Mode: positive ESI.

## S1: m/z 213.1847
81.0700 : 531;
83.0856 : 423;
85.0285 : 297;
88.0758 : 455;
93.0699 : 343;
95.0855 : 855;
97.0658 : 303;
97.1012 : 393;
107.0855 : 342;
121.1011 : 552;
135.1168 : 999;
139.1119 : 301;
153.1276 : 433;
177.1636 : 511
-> Neutral losses: 2 H2O to 177.1636. C13H25O2+; most likely C13H24O2 as [M+H]+. No structure assigned. RT 4.8 min.

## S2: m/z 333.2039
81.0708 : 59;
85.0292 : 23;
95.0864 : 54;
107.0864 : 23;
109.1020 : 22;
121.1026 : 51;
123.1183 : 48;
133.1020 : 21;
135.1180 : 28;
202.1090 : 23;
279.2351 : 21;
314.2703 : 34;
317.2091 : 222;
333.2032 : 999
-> Best ion formula, uncertain: C18H30NaO4+. RT 4.8 min.

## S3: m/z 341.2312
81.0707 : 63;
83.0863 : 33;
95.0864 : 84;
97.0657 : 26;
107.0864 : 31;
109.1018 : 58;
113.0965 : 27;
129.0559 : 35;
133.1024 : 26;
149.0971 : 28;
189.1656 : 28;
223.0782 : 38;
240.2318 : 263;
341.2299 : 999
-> By mass alone: 113.0965 C7H13O+, 109.1018 C8H13+, 107.0864 C8H11+, 97.0657 C6H9O+, 95.0864 C7H11+, 83.0863 C6H11+, 81.0707 C6H9+. RT 4.8 min.

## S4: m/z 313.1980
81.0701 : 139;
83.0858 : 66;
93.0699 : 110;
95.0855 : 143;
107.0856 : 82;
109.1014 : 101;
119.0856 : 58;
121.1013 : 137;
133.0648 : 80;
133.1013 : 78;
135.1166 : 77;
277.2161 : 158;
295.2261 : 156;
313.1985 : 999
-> By mass alone: 133.1013 C10H13+, 119.0856 C9H11+, 109.1014 C8H13+, 107.0856 C8H11+, 95.0855 C7H11+, 93.0699 C7H9+, 83.0858 C6H11+, 81.0701 C6H9+. RT 4.9 min.

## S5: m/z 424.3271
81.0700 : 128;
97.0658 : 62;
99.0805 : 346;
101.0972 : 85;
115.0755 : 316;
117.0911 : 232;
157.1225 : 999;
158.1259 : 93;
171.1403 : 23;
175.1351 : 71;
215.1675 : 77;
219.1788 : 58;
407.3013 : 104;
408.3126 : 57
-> Neutral losses: NH3 to 407.3013. [M+NH4]+ of C21H42O7; best candidate, uncertain: C=CCOCC(C)OCC(C)OCC(C)OCC(C)OCC(C)OCC(C)O. Class: Organooxygen compounds. RT 5.0 min.
Possible structures for C21H42O7 [M+NH4]+ (probability): C=CCOCC(C)OCC(C)OCC(C)OCC(C)OCC(C)OCC(C)O: 62% | something else: 38%

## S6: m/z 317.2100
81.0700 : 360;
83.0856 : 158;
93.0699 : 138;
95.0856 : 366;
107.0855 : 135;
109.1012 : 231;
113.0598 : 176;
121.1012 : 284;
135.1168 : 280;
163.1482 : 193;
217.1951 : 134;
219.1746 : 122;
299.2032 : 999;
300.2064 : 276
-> Best ion formula, uncertain: C20H29O3+. RT 5.1 min.
Possible structures for C20H30O4 [M+H-H2O]+ (probability): C=C1CCC2C(C)(C)CCCC2(C)C1C1C=C(C=O)CC(O)OO1: 14% | something else: 86%

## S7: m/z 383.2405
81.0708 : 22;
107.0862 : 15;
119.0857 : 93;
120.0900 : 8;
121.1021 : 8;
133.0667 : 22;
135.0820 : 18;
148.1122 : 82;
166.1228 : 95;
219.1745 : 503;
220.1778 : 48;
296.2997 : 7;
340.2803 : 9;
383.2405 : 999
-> By mass alone: 166.1228 C10H16NO+, 148.1122 C10H14N+, 119.0857 C9H11+. RT 5.2 min.

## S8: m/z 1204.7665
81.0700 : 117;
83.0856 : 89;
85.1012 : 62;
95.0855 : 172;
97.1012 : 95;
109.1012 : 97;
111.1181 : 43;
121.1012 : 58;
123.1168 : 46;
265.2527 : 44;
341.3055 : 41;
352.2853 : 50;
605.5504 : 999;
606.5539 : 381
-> By mass alone: 109.1012 C8H13+, 97.1012 C7H13+, 95.0855 C7H11+, 85.1012 C6H13+, 83.0856 C6H11+, 81.0700 C6H9+. RT 5.4 min.

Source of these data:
Listed for the study as a whole: Homo sapiens, Propionibacterium acnes
Instrument: Q Exactive
Preparation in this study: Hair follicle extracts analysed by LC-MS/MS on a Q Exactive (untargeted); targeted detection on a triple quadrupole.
Run details: material: hair follicle extract
Study: hair follicles propimycin detection
Tags: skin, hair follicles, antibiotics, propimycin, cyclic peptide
